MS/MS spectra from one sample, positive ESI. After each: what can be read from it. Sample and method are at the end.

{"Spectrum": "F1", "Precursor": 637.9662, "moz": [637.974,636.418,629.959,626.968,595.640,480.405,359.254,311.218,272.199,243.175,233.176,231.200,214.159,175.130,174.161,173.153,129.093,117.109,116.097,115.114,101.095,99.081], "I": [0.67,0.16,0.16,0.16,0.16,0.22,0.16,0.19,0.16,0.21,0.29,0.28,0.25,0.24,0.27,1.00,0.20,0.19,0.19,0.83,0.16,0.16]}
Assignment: Small ions: 174.161 C8H20N3O+, 115.114 C7H15O+. RT = 8.9 min

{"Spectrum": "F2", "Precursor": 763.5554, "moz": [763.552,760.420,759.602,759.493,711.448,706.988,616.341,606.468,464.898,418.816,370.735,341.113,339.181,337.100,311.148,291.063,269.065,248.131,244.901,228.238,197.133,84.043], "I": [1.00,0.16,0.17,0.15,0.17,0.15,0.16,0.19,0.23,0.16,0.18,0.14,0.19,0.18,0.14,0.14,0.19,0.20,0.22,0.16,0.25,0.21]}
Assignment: Not annotated. RT = 7.7 min

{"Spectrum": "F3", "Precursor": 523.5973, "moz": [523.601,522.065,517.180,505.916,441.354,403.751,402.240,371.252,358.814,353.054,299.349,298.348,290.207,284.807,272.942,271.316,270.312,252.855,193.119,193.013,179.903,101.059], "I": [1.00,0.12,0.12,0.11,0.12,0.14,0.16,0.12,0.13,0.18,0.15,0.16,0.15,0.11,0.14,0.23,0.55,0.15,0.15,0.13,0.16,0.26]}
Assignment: Tentative composition C36H76N+. What was isolated is the M+1 isotope of that ion. RT = 8.4 min

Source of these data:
Sample origin: Homo sapiens
MS platform: maXis
Material: skin swab, upper back
Method: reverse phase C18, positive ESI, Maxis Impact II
Clinical group: healthy
Time: Week 8
Dataset: Lululemon clothes study
